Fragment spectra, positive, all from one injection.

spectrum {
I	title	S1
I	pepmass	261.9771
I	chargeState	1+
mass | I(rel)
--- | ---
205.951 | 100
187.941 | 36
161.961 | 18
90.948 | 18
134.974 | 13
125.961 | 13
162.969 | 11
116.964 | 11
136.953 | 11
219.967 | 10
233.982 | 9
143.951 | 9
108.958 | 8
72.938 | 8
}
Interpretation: Reads as inorganic or metal-containing ion. Confidence 0.80. Elutes at 358 s.

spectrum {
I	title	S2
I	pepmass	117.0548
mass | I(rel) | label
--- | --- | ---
71.050 | 100 | C4H7O+ (loss of CH2O2)
99.044 | 71 | C5H7O2+ (loss of H2O)
73.029 | 70 | C3H5O2+ (loss of C2H4O)
117.055 | 57 | precursor
98.984 | 51 | 
81.034 | 22 | C5H5O+ (loss of 2 H2O)
72.938 | 21 | 
115.054 | 21 | 
90.948 | 19 | 
76.933 | 19 | 
71.069 | 16 | 
94.944 | 15 | 
94.036 | 15 | 
97.008 | 13 | 
}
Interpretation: Ion C5H9O3+, likely [M+H]+ of C5H8O3; structure open. Confidence 0.73. Elutes at 344 s.

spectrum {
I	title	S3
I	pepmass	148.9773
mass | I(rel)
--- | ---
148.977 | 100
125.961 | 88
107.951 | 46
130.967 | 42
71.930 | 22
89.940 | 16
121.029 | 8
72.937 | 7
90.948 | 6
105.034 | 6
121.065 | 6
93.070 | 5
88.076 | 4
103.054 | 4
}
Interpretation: Reads as iron adduct ion (FeC2H7NO3+). Confidence 0.97. Elutes at 358 s.

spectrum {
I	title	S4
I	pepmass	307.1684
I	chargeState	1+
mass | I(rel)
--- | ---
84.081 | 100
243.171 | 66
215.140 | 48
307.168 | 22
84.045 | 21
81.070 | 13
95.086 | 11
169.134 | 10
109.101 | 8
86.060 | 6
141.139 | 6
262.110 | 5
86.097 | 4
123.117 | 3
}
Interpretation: Tentative formulas, best first: C13H27N2O4S+ (91% of fragment height). By mass alone: 169.134 C9H17N2O+, 141.139 C8H17N2+, 109.101 C8H13+, 95.086 C7H11+, 86.060 C4H8NO+, 84.081 C5H10N+, 84.045 C4H6NO+, 81.070 C6H9+. Possible markers: 84.081 (lysine or pipecolate immonium), 84.045 (glutamate or glutamine fragment). Elutes at 357 s.

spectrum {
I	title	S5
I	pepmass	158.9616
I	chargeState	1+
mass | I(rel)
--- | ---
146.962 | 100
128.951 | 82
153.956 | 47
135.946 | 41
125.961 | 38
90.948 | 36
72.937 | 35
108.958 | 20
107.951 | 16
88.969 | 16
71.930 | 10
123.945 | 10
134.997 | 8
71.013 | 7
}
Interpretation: Reads as inorganic or metal-containing ion. Confidence 0.80. Elutes at 343 s.

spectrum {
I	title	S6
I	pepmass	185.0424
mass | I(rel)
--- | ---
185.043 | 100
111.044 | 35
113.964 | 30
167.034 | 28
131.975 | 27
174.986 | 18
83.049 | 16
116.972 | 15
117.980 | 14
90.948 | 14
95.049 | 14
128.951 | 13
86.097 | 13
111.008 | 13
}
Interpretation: By mass alone: 111.008 C5H3O3+, 83.049 C5H7O+. Elutes at 350 s.

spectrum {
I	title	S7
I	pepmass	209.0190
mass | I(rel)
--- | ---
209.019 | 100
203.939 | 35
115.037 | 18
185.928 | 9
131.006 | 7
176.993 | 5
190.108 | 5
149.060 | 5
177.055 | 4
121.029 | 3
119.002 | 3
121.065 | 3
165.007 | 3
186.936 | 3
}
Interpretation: Ion C4H11NaO6P+, likely [M+Na]+ of C4H11O6P; structure open. Elutes at 360 s.

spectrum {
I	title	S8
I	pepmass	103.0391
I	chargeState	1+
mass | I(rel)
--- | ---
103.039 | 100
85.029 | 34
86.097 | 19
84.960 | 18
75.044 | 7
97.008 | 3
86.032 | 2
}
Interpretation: Precursor loses H2O to 85.029, CO to 75.044. By mass alone: 85.029 C4H5O2+, 75.044 C3H7O2+. Elutes at 357 s.

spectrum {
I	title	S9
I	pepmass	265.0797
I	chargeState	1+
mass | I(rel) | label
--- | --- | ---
265.080 | 100 | precursor
149.033 | 79 | C5H6N2NaO2+ (loss of C5H8O3)
122.071 | 6 | 
237.029 | 5 | 
139.037 | 5 | C5H8NaO3+ (loss of C5H6N2O2)
177.007 | 5 | 
236.991 | 5 | 
128.986 | 4 | 
}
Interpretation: [M+Na]+ of C10H14N2O5; probably Thymidine, Cc1cn(C2CC(O)C(CO)O2)c(=O)[nH]c1=O or a near isomer. Likely class: Pyrimidine nucleosides. Confidence 0.73. Elutes at 356 s.
Chance of each structure for C10H14N2O5 [M+Na]+: Thymidine, Cc1cn(C2CC(O)C(CO)O2)c(=O)[nH]c1=O, p=0.37; not listed, p=0.63

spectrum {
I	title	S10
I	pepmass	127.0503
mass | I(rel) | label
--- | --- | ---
127.050 | 100 | precursor
110.024 | 39 | C5H4NO2+ (loss of NH3)
109.029 | 17 | 
81.034 | 13 | 
84.045 | 12 | C4H6NO+ (loss of HNCO)
99.044 | 11 | 
109.040 | 10 | C5H5N2O+ (loss of H2O)
71.050 | 7 | C4H7O+ (loss of CN2O)
82.029 | 4 | C4H4NO+ (loss of CH3NO)
85.029 | 2 | 
83.013 | 1 | 
}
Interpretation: [M+H]+ of C5H6N2O2, probably Thymine, Cc1cnc(O)nc1O. Confidence 0.71. Elutes at 345 s.
Chance of each structure for C5H6N2O2 [M+H]+: Thymine, Cc1cnc(O)nc1O, p=0.71; not listed, p=0.29

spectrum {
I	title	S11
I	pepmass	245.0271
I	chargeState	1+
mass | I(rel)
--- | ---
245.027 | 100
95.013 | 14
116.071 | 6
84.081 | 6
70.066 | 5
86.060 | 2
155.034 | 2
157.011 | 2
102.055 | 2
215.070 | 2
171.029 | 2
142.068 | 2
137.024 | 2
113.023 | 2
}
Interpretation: By mass alone: 113.023 C5H5O3+, 95.013 C5H3O2+. Elutes at 353 s.

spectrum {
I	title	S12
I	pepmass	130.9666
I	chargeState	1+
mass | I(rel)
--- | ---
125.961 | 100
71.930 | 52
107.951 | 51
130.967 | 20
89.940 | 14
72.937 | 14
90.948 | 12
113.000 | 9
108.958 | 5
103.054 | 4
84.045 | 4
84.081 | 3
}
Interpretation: Reads as inorganic or metal-containing ion. Confidence 0.80. Elutes at 343 s.

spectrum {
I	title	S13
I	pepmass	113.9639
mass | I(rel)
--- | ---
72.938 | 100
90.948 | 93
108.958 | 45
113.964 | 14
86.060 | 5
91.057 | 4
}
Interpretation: Reads as iron adduct ion (FeC2H4NO+). Confidence 0.97. Elutes at 349 s.

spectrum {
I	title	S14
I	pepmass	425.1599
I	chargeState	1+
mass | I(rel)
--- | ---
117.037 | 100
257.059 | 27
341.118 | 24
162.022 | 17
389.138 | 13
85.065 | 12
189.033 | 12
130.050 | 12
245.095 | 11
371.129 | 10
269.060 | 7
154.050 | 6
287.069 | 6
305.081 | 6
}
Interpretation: Tentative formulas, best first: C16H29N2O9S+ (84% of fragment height). Precursor loses C6H12O6 to 245.095. By mass alone: 154.050 C7H8NO3+, 130.050 C5H8NO3+, 85.065 C5H9O+. Elutes at 348 s.

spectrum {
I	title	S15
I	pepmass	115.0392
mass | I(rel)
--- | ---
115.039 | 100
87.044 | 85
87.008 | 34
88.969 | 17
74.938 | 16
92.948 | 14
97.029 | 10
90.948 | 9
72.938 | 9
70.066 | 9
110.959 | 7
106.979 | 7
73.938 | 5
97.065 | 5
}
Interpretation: Precursor loses H2O to 97.029, CO to 87.044, C2H4 to 87.008. By mass alone: 97.029 C5H5O2+, 87.044 C4H7O2+, 87.008 C3H3O3+. Elutes at 350 s.

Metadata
Source given for the study: Solanum lycopersicum
MS platform: Q Exactive
Study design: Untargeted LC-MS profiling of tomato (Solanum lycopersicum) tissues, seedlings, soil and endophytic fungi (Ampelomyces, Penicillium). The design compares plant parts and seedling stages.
Sample metadata: material: soil; method: Scherzo column, positive ESI, Q Exactive; extract: methanol-water (1:1)
Title: Tomato Endophyte Positive Mode
